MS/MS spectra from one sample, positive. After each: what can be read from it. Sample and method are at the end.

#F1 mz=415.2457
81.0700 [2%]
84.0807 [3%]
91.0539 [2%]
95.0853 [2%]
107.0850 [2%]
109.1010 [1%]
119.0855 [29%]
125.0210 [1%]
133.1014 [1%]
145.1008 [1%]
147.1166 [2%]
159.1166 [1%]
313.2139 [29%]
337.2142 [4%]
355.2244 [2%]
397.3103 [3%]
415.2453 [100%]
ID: Likely formula C23H36O5 ([M+Na]+, ion C23H36NaO5+). Confidence 0.76. Observed at 7.6 min.
Fragment ions: 415.2453 = C23H36NaO5+ precursor | 355.2244 = C21H32NaO3+ (C2H4O2 lost) | 337.2142 = C21H30NaO2+ (C2H6O3 lost) | 313.2139 = C19H30NaO2+ | 159.1166 = C12H15+ | 147.1166 = C11H15+ | 145.1008 = C11H13+ | 133.1014 = C10H13+ | 125.0210 = C4H6NaO3+ | 119.0855 = C9H11+ | 109.1010 = C8H13+ | 107.0850 = C8H11+ | 95.0853 = C7H11+ | 91.0539 = C7H7+ | 81.0700 = C6H9+

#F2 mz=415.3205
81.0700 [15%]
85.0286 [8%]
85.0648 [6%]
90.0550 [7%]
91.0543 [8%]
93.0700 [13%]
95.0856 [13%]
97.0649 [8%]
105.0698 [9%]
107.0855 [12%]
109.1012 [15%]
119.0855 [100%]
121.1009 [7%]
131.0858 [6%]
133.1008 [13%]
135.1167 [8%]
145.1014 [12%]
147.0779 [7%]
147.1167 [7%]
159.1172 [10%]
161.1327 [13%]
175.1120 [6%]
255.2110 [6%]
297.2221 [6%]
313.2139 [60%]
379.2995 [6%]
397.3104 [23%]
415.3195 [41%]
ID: Ion formula C27H43O3+; adduct and structure open. A better scan would help confirm this. Confidence 0.97. Observed at 7.8 min.
Fragment ions: 415.3195 = C27H43O3+ precursor | 397.3104 = C27H41O2+ (H2O lost) | 379.2995 = C27H39O+ (2 H2O lost) | 297.2221 = C21H29O+ | 255.2110 = C19H27+ | 175.1120 = C12H15O+ | 161.1327 = C12H17+ | 159.1172 = C12H15+ | 147.1167 = C11H15+ | 145.1014 = C11H13+ | 133.1008 = C10H13+ | 131.0858 = C10H11+ | 119.0855 = C9H11+ | 109.1012 = C8H13+ | 107.0855 = C8H11+ | 105.0698 = C8H9+ | 97.0649 = C6H9O+ | 95.0856 = C7H11+ | 93.0700 = C7H9+ | 91.0543 = C7H7+ | 85.0648 = C5H9O+ | 85.0286 = C4H5O2+ | 81.0700 = C6H9+
Structure candidates, most likely first: CC(CCCC(C)C1CCC2C3=CC=C4CC(O)CCC4(C)C3CCC21C)C(=O)O as [M+H]+ (0.06) | trihydroxycholestanoic acid, CC(CCCC(C)C1CCC2C3C(O)CC4CC(O)CCC4(C)C3CC(O)C12C)C(=O)O as [M+H-2H2O]+ (0.04) | none of these (0.90)

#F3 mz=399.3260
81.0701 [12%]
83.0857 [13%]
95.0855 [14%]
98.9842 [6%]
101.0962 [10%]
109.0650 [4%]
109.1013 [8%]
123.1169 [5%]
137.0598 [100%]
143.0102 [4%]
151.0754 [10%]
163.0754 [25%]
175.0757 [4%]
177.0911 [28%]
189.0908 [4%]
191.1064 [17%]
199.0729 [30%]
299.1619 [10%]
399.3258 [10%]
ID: Likely formula C27H42O2 ([M+H]+, ion C27H43O2+). Confidence 0.74. Observed at 7.8 min.
Fragment ions: 399.3258 = C27H43O2+ precursor | 191.1064 = C12H15O2+ | 189.0908 = C12H13O2+ | 177.0911 = C11H13O2+ | 175.0757 = C11H11O2+ | 163.0754 = C10H11O2+ | 151.0754 = C9H11O2+ | 137.0598 = C8H9O2+ | 123.1169 = C9H15+ | 109.1013 = C8H13+ | 109.0650 = C7H9O+ | 101.0962 = C6H13O+ | 95.0855 = C7H11+ | 83.0857 = C6H11+ | 81.0701 = C6H9+
Structure candidates for C27H42O2 [M+H]+, most likely first: CC(C)=CCCC(C)=CCCC(C)CCCC1(C)CCc2cc(O)cc(C)c2O1 (0.30) | none of these (0.70)

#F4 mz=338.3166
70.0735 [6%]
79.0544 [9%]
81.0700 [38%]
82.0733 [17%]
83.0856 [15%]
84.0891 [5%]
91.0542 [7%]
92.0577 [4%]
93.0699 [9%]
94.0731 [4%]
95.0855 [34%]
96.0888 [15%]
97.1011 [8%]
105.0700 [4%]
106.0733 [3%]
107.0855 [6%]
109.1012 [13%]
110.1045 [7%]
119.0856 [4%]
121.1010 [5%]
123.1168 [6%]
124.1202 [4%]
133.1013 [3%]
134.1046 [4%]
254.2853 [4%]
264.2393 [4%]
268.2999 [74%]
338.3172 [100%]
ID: Fragments with one fitting formula: 123.1168 C9H15+, 119.0856 C9H11+, 109.1012 C8H13+, 107.0855 C8H11+, 97.1011 C7H13+, 95.0855 C7H11+, 93.0699 C7H9+, 91.0542 C7H7+, 83.0856 C6H11+, 81.0700 C6H9+, 79.0544 C6H7+. Formula candidates: C20H40N3O+ 0.41. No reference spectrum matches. Observed at 7.8 min.

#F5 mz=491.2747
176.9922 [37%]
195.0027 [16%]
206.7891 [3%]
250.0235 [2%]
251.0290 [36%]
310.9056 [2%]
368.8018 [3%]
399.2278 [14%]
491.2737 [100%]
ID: Likely the lipid LPG O-16:1 (C22H45O8P, [M+Na]+). Confidence 0.70. Observed at 7.8 min.
Fragment ions: 491.2737 = C22H45NaO8P+ precursor | 399.2278 = C19H37NaO5P+ (C3H8O3 lost) | 251.0290 = C6H13NaO7P+ | 195.0027 = C3H9NaO6P+ | 176.9922 = C3H7NaO5P+

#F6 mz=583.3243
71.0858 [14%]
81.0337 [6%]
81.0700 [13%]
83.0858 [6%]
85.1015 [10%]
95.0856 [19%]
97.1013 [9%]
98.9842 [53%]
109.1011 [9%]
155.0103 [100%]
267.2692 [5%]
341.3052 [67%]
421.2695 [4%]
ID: Likely the lipid LPI 18:0 (C27H53O12P, [M+H-H2O]+). Confidence 0.83. Observed at 7.8 min.
Fragment ions: 341.3052 = C21H41O3+ | 267.2692 = C18H35O+ | 155.0103 = C3H8O5P+ | 109.1011 = C8H13+ | 98.9842 = H4O4P+ | 97.1013 = C7H13+ | 95.0856 = C7H11+ | 85.1015 = C6H13+ | 83.0858 = C6H11+ | 81.0700 = C6H9+ | 81.0337 = C5H5O+ | 71.0858 = C5H11+

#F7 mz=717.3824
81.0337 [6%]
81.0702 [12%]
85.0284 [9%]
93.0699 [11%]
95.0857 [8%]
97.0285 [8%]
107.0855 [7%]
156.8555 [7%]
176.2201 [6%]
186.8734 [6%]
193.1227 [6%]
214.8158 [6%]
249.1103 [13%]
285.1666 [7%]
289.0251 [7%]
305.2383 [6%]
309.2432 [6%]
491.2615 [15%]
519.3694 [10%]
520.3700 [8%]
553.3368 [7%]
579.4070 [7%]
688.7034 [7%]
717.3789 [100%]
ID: Best ion formula, uncertain: C37H58NaO12+. Confidence 0.77. Observed at 7.9 min.
Fragment ions: 717.3789 = C37H58NaO12+ precursor | 553.3368 = C30H49O9+ | 519.3694 = C31H51O6+ | 491.2615 = C25H40NaO8+ | 309.2432 = C19H33O3+ | 285.1666 = C13H26NaO5+ | 249.1103 = C12H18NaO4+ | 193.1227 = C12H17O2+ | 107.0855 = C8H11+ | 97.0285 = C5H5O2+ | 95.0857 = C7H11+ | 93.0699 = C7H9+ | 85.0284 = C4H5O2+ | 81.0702 = C6H9+ | 81.0337 = C5H5O+

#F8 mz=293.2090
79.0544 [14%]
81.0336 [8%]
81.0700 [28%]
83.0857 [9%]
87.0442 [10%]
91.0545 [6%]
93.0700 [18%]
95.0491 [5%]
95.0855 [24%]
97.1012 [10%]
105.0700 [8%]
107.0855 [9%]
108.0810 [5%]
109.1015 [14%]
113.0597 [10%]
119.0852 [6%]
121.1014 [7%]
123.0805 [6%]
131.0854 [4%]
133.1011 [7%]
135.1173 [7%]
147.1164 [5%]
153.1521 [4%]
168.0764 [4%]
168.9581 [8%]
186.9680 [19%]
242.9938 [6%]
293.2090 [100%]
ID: Fragments with one fitting formula: 147.1164 C11H15+, 131.0854 C10H11+, 119.0852 C9H11+, 113.0597 C6H9O2+, 109.1015 C8H13+, 97.1012 C7H13+, 95.0855 C7H11+, 93.0700 C7H9+, 91.0545 C7H7+, 87.0442 C4H7O2+, 83.0857 C6H11+, 81.0700 C6H9+, 81.0336 C5H5O+, 79.0544 C6H7+. No confident formula. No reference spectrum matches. Observed at 7.9 min.

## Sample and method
Organisms in the study include: Homo sapiens, Solanum lycopersicum
Mass spectrometer: Q Exactive
Group: mixture percent fecal 1_fecal 2_tomato_serum: 20_20_40_20
Method: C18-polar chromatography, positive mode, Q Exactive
Extract: 70/30 methanol/water, SPE
Material: mixture of extracts
Dataset: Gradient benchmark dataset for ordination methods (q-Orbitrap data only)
